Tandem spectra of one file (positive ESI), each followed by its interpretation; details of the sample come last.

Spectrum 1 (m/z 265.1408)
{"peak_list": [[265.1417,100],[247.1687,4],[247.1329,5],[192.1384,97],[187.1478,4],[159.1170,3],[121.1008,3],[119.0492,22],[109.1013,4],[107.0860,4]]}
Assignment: Peaks explained: 119.0492 C8H7O+, 109.1013 C8H13+. Best ion formula, uncertain: C13H22NaO4+. Eluted at 7.9 min.

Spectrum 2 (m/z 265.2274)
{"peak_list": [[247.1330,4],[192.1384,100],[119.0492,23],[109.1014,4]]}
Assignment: Best ion formula, uncertain: C16H29N2O+. This spectrum alone may not be enough to confirm it. (p = 0.74). Eluted at 7.9 min.

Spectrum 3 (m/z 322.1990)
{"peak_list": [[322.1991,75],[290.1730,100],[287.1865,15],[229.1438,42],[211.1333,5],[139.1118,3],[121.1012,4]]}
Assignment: Losses from the precursor: CH4O to 290.1730. Peaks explained: 290.1730 C15H25NNaO3+, 229.1438 C12H21O4+. Best ion formula, uncertain: C16H29NNaO4+. (p = 0.55). Eluted at 8.0 min.

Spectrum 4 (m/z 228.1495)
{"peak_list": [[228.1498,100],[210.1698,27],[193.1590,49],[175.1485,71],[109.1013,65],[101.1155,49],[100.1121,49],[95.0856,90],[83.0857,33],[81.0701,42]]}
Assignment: Best ion formula, uncertain: C14H18N3+. This scan alone may not settle the call. (p = 0.85). Eluted at 8.0 min.

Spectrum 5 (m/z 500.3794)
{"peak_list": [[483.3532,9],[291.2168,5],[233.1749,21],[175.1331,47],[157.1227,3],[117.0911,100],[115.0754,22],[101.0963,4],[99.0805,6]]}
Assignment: Fragments: 175.1331 C9H19O3+, 117.0911 C6H13O2+. Likely PPG (8), CC(O)COC(C)COC(C)COC(C)COC(C)COC(C)COC(C)COC(C)CO (C24H50O9, [M+NH4]+). Likely class: Organooxygen compounds. (p = 0.77). Eluted at 8.0 min.
Candidates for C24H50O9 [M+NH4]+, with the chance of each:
  PPG (8), CC(O)COC(C)COC(C)COC(C)COC(C)COC(C)COC(C)COC(C)CO: 0.77
  OCCCOCCCOCCCOCCCOCCCOCCCOCCCOCCCO: 0.05
  CC(O)COC(C)COC(C)COC(C)COCC(C)OCC(C)OCC(C)OCC(C)O: 0.04
  something else: 0.14

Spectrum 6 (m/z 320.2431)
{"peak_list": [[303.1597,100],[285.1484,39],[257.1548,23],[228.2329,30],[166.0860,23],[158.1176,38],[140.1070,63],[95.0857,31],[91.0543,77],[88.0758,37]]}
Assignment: Best ion formula, uncertain: C16H34NO5+. This ion alone may not settle the call. (p = 0.87). Eluted at 8.0 min.

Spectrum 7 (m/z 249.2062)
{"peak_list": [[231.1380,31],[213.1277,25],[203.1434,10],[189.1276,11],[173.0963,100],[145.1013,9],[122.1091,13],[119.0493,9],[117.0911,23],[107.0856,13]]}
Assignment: Assigned ions: 117.0911 C6H13O2+, 107.0856 C8H11+. Likely formula C13H28O4 ([M+H]+, ion C13H29O4+). Some main peaks are unassigned, so the spectrum may be mixed. Eluted at 8.0 min.

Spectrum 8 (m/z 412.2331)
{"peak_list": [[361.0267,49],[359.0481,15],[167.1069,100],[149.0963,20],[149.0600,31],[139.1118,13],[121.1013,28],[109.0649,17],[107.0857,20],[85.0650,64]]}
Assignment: Likely formula C21H30O7 ([M+NH4]+, ion C21H34NO7+). (p = 0.85). Eluted at 8.1 min.

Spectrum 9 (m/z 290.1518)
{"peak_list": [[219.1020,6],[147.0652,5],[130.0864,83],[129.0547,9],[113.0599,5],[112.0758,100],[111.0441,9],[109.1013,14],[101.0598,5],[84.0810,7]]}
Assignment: Low-mass fragments fit 130.0864 C6H12NO2+, 129.0547 C6H9O3+, 112.0758 C6H10NO+, 111.0441 C6H7O2+, 109.1013 C8H13+. No confident formula. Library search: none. Eluted at 8.1 min.

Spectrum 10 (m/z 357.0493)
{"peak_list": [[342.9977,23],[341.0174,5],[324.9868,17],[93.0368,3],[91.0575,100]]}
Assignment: Tentative formulas, best first: C15H18ClN2O2S2+ (58% of fragment height). If right, neutral C15H17ClN2O2S2, [M+H]+. Under C15H18ClN2O2S2+: assigned ions: 341.0174 C14H14ClN2O2S2+, 91.0575 C4H11S+. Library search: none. Eluted at 8.1 min.

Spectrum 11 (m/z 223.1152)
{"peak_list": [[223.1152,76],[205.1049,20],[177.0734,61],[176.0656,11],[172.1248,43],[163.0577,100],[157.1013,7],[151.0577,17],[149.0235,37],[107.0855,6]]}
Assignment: Losses from the precursor: H2O to 205.1049, C2H6O to 177.0734. Peaks explained: 205.1049 C13H17S+, 177.0734 C11H13S+, 163.0577 C10H11S+, 151.0577 C9H11S+. Likely formula C13H18OS ([M+H]+, ion C13H19OS+). Likely class: Thiophenols. (p = 0.90). Eluted at 8.1 min.

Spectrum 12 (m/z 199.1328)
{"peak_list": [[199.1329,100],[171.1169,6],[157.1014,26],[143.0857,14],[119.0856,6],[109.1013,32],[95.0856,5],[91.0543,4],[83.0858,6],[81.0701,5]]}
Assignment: Likely formula C11H18O3 ([M+H]+, ion C11H19O3+). (p = 0.89). Eluted at 8.1 min.

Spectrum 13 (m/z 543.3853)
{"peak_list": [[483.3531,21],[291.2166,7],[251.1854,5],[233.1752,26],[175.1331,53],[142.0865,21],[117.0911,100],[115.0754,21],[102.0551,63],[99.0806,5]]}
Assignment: Best ion formula, uncertain: C25H55N2O10+. This ion alone may not settle the call. (p = 0.69). Eluted at 8.1 min.

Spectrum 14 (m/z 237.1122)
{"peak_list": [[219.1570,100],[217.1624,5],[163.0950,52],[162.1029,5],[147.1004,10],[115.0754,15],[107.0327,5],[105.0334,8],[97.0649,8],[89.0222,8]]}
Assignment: Main product ions: 115.0754 C6H11O2+, 105.0334 C7H5O+. Best ion formula, uncertain: C13H17O4+. Some main peaks are unassigned, so the spectrum may be mixed. Eluted at 8.2 min.

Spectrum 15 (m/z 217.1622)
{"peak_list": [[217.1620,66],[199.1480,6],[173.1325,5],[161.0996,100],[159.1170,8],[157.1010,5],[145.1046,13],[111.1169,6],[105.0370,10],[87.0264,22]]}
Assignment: Losses from the precursor: C4H8 to 161.0996. Tentative formulas, best first: C12H25OS+ (69% of fragment height). If right, neutral C12H24OS, [M+H]+. Under C12H25OS+: peaks explained: 161.0996 C8H17OS+, 87.0264 C4H7S+. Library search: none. Eluted at 8.2 min.

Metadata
Source given for the study: environmental samples
Acquired on: Q Exactive
Study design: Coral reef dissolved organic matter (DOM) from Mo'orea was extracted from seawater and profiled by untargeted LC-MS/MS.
Setting: coral reef, Mo'orea
Method: Q Exactive LC-MS/MS, PPL extract
Material: seawater DOM (PPL extract)
Data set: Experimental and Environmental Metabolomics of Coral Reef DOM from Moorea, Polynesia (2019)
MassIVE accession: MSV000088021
